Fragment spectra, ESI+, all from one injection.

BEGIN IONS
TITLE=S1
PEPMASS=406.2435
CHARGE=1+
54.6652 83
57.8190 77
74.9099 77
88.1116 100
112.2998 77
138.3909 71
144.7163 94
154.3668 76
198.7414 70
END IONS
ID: Ion formula probably C19H36NO8+. A better scan would help confirm this. Much of the strong signal is not assigned to this ion. Retention 15.6 min. CE 30.

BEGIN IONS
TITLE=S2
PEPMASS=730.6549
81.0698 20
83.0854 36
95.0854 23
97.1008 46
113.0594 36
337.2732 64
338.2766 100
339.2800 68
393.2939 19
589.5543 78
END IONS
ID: By mass alone: 113.0594 C6H9O2+, 97.1008 C7H13+, 95.0854 C7H11+, 83.0854 C6H11+, 81.0698 C6H9+. The spectrum may be mixed. Retention 15.6 min. CE 30.

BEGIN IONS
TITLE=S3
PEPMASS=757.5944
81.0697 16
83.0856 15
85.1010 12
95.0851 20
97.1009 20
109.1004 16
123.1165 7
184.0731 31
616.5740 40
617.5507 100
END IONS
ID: Ion formula probably C43H83NO7P+. What was isolated is the M+1 isotope of that ion. Confidence 0.71. Retention 15.6 min. CE 30.

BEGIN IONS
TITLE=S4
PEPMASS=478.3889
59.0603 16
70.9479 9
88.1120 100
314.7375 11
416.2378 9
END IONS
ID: Ion formula probably C29H52NO4+. Likely class: Steroids and steroid derivatives. Confidence 0.89. The spectrum may be mixed. Retention 15.6 min. CE 30.
Peak assignments: 88.1120 = C5H14N+

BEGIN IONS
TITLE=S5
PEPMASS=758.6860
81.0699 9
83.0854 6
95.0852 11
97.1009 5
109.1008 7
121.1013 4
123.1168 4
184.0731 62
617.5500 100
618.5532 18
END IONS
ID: By mass alone: 109.1008 C8H13+, 97.1009 C7H13+, 95.0852 C7H11+, 83.0854 C6H11+, 81.0699 C6H9+. The spectrum may be mixed. Retention 15.6 min. CE 30.

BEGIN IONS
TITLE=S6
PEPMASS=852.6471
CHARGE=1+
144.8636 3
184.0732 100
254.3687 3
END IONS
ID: Ion formula probably C49H91NO8P+. Retention 15.6 min. CE 30.
Peak assignments: 184.0732 = C5H15NO4P+

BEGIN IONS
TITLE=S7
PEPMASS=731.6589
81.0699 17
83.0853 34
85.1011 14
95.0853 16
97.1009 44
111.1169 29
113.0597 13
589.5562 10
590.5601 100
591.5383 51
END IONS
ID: By mass alone: 113.0597 C6H9O2+, 111.1169 C8H15+, 97.1009 C7H13+, 95.0853 C7H11+, 85.1011 C6H13+, 83.0853 C6H11+, 81.0699 C6H9+. The spectrum may be mixed. Retention 15.6 min. CE 30.

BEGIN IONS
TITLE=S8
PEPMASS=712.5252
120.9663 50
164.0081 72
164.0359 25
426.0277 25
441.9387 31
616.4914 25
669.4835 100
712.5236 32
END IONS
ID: Likely formula C38H76NO7P ([M+Na]+, ion C38H76NNaO7P+). Likely class: Glycerophospholipids. Confidence 0.76. Retention 15.6 min. CE 30.
Peak assignments: 712.5236 = precursor | 669.4835 = C36H71NaO7P+ (C2H5N lost) | 164.0081 = C2H8NNaO4P+

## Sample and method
Organism: Caenorhabditis elegans
Mass spectrometer: Thermo Orbitrap ID-X Tribrid
Time: day 1 adult
Genotype: wild type
Medium: NGM plates with OP50, 51 mM NaCl
Method: positive mode lipidomics, C18
Material: whole worms (day 1 adults)
Sample: sample source: C.Elegans tissue
Project: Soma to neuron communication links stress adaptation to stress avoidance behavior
